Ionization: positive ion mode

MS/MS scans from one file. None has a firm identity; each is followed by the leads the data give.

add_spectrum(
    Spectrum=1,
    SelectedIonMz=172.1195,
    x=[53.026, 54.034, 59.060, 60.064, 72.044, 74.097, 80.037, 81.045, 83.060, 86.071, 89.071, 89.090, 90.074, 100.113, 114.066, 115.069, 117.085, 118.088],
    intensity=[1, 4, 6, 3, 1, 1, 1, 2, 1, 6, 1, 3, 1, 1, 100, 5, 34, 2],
    label=["", "", "C2H7N2+", "", "", "", "", "", "", "C3H8N3+ (loss of C3H6N2O)", "", "", "", "", "C4H8N3O+ (loss of C2H6N2)", "", "", ""]
)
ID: Tentative composition C6H14N5O+. (p = 0.61).
Chance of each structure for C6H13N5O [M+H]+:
- 2-amino-1-methyl-3,4,5,7,8,9-hexahydro-2H-purin-6-one, CN1C(=O)C2NCNC2NC1N (24%)
- 2-[(3,5-diamino-5-methyl-1H-pyrazol-4-ylidene)amino]ethanol, CC1(N)NN=C(N)C1=NCCO (10%)
- 5-ethyl-N-(2-hydrazinylethyl)-1,3,4-oxadiazol-2-amine, CCc1nnc(NCCNN)o1 (4%)
- 2,4,5-tris(methylamino)-1H-pyrazol-3-one, CNc1[nH]n(NC)c(=O)c1NC (4%)
- something else (58%)

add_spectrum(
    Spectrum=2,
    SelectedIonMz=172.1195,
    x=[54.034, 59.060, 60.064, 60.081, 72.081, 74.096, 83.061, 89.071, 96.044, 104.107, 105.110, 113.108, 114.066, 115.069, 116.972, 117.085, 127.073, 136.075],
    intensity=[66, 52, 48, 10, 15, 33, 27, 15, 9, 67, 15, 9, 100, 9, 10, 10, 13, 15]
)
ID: Fragments with one fitting formula: 114.066 C4H8N3O+, 113.108 C6H13N2+, 104.107 C5H14NO+, 89.071 C3H9N2O+, 83.061 C4H7N2+, 59.060 C2H7N2+. Formula candidates: C6H14N5O+ 0.32. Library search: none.

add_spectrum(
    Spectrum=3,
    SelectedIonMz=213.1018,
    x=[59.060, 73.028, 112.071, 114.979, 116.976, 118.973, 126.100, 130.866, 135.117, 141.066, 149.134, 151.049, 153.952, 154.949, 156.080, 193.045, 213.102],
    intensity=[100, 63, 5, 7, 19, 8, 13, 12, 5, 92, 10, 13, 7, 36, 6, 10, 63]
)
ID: Fragments with one fitting formula: 156.080 C11H10N+, 135.117 C10H15+, 59.060 C2H7N2+. No formula scored well. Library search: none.

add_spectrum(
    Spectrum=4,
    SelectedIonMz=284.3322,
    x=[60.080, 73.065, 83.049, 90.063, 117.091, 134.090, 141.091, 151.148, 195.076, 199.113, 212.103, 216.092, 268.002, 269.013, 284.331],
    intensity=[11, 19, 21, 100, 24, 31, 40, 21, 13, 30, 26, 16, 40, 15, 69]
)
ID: Fragments with one fitting formula: 83.049 C5H7O+, 73.065 C4H9O+, 60.080 C3H10N+. No formula scored well. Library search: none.

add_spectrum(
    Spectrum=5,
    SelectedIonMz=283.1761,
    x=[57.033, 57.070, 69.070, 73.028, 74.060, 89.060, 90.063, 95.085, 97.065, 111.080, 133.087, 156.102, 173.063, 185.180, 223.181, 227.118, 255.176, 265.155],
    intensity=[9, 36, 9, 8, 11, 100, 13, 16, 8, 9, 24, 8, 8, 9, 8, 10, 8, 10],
    label=["C3H5O+", "C4H9+", "C5H9+", "C3H5O2+", "", "C4H9O2+", "", "C7H11+", "C6H9O+", "C7H11O+", "", "", "", "", "", "", "", ""]
)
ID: Tentatively Hexaethylene glycol, OCCOCCOCCOCCOCCOCCO (C12H26O7, [M+H]+). (p = 0.58).
Chance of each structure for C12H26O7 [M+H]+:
- Hexaethylene glycol, OCCOCCOCCOCCOCCOCCO (58%)
- something else (42%)

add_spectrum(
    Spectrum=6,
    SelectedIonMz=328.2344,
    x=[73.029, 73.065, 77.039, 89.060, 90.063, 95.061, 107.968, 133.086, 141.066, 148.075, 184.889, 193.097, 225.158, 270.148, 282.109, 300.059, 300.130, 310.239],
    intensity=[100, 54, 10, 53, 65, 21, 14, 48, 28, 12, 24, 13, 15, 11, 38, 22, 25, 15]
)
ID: Fragments with one fitting formula: 141.066 C6H9N2O2+, 95.061 C5H7N2+, 89.060 C4H9O2+, 77.039 C6H5+, 73.065 C4H9O+, 73.029 C3H5O2+. No formula scored well. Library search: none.

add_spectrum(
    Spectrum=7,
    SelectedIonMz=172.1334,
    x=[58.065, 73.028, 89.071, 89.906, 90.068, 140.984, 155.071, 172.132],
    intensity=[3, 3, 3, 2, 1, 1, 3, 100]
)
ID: Ion C9H18NO2+, likely [M+H]+ of C9H17NO2; structure open.

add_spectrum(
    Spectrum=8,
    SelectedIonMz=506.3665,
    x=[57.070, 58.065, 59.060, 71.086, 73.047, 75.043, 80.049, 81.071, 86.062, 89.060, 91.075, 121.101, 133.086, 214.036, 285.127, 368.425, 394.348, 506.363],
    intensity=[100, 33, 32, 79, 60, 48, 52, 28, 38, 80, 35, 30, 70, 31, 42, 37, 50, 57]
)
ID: Fragments with one fitting formula: 133.086 C6H13O3+, 121.101 C9H13+, 91.075 C4H11O2+, 89.060 C4H9O2+, 81.071 C6H9+, 80.049 C5H6N+, 75.043 C3H7O2+, 71.086 C5H11+, 59.060 C2H7N2+, 58.065 C3H8N+, 57.070 C4H9+. No formula scored well. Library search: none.

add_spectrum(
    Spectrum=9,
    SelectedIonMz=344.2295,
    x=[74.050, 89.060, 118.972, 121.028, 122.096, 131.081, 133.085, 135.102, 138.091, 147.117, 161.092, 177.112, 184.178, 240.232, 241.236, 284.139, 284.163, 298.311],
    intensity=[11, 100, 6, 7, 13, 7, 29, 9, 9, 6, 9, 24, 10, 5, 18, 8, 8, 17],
    label=["", "C4H9O2+", "", "C7H5O2+", "", "", "C6H13O3+", "C6H15O3+", "", "C11H15+", "", "C8H17O4+", "", "", "", "", "", ""]
)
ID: Tentatively heptaethylene glycol, OCCOCCOCCOCCOCCOCCOCCO (C14H30O8, [M+NH4]+). (p = 0.58).
Chance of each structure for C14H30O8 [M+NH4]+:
- heptaethylene glycol, OCCOCCOCCOCCOCCOCCOCCO (58%)
- something else (42%)

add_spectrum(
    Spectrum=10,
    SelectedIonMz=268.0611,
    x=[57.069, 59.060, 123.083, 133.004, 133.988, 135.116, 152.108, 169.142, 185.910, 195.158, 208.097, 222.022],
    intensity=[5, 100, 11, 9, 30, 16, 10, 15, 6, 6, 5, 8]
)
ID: Fragments with one fitting formula: 59.060 C2H7N2+. No formula scored well. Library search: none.

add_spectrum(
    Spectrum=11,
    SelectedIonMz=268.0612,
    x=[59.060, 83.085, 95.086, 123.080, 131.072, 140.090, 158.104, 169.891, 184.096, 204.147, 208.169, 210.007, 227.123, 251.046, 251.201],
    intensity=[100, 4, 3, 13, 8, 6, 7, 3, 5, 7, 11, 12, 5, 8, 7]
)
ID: Fragments with one fitting formula: 59.060 C2H7N2+. No formula scored well. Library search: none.

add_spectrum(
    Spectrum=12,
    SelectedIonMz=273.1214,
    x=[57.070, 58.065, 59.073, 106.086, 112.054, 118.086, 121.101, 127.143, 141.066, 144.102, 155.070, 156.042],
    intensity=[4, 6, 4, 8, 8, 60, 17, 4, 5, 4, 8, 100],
    label=["C4H9+", "C3H8N+", "", "C4H12NO2+", "", "C5H12NO2+", "C9H13+", "", "C6H9N2O2+", "C7H14NO2+", "C8H11O3+", "C8H7NNaO+"]
)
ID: Tentative composition C13H18N2NaO3+. (p = 0.70)

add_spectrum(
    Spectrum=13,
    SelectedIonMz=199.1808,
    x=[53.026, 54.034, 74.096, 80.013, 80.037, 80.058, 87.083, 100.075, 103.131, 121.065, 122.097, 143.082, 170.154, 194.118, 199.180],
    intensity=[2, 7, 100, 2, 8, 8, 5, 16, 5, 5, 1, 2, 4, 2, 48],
    label=["", "C3H4N+", "C4H12N+", "", "", "", "", "C5H10NO+ (loss of C6H13N)", "", "", "", "", "C10H20NO+ (loss of CH3N)", "", "C11H23N2O+ (precursor)"]
)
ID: Tentative composition C11H23N2O+. (p = 0.63).
Chance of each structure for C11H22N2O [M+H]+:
- 3-cyclohexyl-1,1-diethylurea, CCN(CC)C(=O)NC1CCCCC1 (34%)
- something else (66%)

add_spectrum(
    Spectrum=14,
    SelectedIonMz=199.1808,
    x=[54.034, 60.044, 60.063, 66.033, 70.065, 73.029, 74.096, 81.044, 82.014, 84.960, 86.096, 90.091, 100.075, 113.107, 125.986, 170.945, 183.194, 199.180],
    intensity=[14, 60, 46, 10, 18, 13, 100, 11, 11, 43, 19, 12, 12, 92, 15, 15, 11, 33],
    label=["C3H4N+", "C2H6NO+", "", "C4H4N+", "C4H8N+", "", "C4H12N+", "C4H5N2+", "", "", "C5H12N+", "C4H12NO+", "C5H10NO+ (loss of C6H13N)", "C6H13N2+ (loss of C5H10O)", "", "", "", "C11H23N2O+ (precursor)"]
)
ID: Tentative composition C11H23N2O+. (p = 0.59)

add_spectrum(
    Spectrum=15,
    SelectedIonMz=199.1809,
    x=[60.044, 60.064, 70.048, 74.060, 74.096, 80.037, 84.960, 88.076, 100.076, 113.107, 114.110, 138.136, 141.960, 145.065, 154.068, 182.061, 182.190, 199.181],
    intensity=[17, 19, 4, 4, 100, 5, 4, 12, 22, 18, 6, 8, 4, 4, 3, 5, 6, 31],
    label=["C2H6NO+", "", "", "", "C4H12N+", "", "", "C4H10NO+", "C5H10NO+ (loss of C6H13N)", "C6H13N2+ (loss of C5H10O)", "", "", "", "", "", "", "", "C11H23N2O+ (precursor)"]
)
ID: Tentative composition C11H23N2O+. (p = 0.61).
Chance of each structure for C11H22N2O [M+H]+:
- 3-cyclohexyl-1,1-diethylurea, CCN(CC)C(=O)NC1CCCCC1 (21%)
- CCCN1CN2CCOC2C(C)(C)C1 (11%)
- 1-butyl-3-cyclohexylurea, CCCCNC(=O)NC1CCCCC1 (3%)
- something else (65%)

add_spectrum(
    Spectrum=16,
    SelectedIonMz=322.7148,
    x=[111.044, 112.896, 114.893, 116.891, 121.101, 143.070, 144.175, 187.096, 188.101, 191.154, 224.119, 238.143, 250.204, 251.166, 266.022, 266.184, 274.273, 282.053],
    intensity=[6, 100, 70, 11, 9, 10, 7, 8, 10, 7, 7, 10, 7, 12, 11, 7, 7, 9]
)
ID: Fragments with one fitting formula: 121.101 C9H13+, 111.044 C6H7O2+. No formula scored well. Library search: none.

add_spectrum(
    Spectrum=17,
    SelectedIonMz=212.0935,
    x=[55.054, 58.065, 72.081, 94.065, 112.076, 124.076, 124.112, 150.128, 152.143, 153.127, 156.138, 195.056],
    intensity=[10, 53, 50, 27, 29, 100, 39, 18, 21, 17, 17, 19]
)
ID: Fragments with one fitting formula: 124.112 C8H14N+, 124.076 C7H10NO+, 112.076 C6H10NO+, 94.065 C6H8N+, 72.081 C4H10N+, 58.065 C3H8N+, 55.054 C4H7+. No formula scored well. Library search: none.

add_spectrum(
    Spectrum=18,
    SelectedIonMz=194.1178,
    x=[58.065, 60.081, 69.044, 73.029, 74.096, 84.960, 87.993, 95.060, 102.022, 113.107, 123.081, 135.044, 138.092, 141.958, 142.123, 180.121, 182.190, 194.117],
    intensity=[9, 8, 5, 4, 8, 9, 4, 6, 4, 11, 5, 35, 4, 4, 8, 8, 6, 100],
    label=["C3H8N+", "C3H10N+", "", "C3H5O2+", "C4H12N+", "", "", "", "", "", "C8H11O+ (loss of C3H5NO)", "C8H7O2+ (loss of C3H9N)", "C8H12NO+ (loss of C3H4O)", "", "", "", "", "C11H16NO2+ (precursor)"]
)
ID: Ion C11H16NO2+, likely [M+H]+ of C11H15NO2; structure open. (p = 0.85)

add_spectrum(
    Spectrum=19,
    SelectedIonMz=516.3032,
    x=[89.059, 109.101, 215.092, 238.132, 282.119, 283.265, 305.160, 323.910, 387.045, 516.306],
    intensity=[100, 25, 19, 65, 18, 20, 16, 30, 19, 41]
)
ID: Fragments with one fitting formula: 109.101 C8H13+, 89.059 C4H9O2+. No formula scored well. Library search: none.

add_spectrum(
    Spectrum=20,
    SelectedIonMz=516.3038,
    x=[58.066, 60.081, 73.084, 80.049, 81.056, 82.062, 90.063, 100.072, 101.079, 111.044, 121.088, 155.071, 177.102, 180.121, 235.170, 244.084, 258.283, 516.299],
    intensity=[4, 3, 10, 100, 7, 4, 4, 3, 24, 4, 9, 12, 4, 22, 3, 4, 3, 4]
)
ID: Fragments with one fitting formula: 155.071 C8H11O3+, 80.049 C5H6N+. No formula scored well. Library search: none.

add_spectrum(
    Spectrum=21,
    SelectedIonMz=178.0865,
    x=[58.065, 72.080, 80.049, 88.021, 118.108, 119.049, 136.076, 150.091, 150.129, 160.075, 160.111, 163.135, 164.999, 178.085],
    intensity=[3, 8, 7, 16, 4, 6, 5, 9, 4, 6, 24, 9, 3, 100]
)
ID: Tentative composition C10H12NO2+.

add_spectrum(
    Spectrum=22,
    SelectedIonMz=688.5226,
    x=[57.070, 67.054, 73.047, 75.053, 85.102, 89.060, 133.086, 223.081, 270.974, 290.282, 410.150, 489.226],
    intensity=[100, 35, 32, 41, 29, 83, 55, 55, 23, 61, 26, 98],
    label=["C4H9+", "C5H7+", "", "", "C6H13+", "C4H9O2+", "C6H13O3+", "C8H15O7+", "", "", "", ""]
)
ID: [M+NH4]+ of C34H70O12; a weak lead is CCCCCCCCCOCCOCCOCCOCCOCCOCCOCCOCCOCCOCCOCCOCCC or something close to it. (p = 0.50).
Chance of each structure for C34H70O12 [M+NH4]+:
- CCCCCCCCCCCCOCCOCCOCCOCCOCCOCCOCCOCCOCCOCCOCCO (13%)
- CCCCCCOCCOCCOCCOCCOCCOCCOCCOCCOCCOCCOCCOCCCCCC (6%)
- CCCCCCCCCOCCOCCOCCOCCOCCOCCOCCOCCOCCOCCOCCOCCC (5%)
- CCCCCCCCOCCOCCOCCOCCOCCOCCOCCOCCOCCOCCOCCOCCCC (5%)
- something else (71%)

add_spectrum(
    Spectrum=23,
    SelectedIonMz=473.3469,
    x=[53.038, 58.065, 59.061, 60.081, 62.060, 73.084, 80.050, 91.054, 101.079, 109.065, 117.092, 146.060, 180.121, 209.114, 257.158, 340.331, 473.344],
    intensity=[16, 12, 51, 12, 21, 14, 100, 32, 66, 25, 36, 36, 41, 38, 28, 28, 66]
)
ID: Fragments with one fitting formula: 117.092 C6H13O2+, 109.065 C7H9O+, 91.054 C7H7+, 80.050 C5H6N+, 62.060 C2H8NO+, 60.081 C3H10N+, 59.061 C2H7N2+, 58.065 C3H8N+, 53.038 C4H5+. No formula scored well. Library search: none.

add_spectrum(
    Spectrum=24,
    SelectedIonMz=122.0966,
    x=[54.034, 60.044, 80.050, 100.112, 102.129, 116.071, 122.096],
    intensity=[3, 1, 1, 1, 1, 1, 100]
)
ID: Ion C8H12N+, likely [M+H]+ of C8H11N; structure open.

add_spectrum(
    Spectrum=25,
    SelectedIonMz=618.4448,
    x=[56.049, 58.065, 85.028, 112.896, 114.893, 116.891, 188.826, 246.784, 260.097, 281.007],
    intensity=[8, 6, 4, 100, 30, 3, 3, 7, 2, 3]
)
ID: Fragments with one fitting formula: 58.065 C3H8N+, 56.049 C3H6N+. No formula scored well. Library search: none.
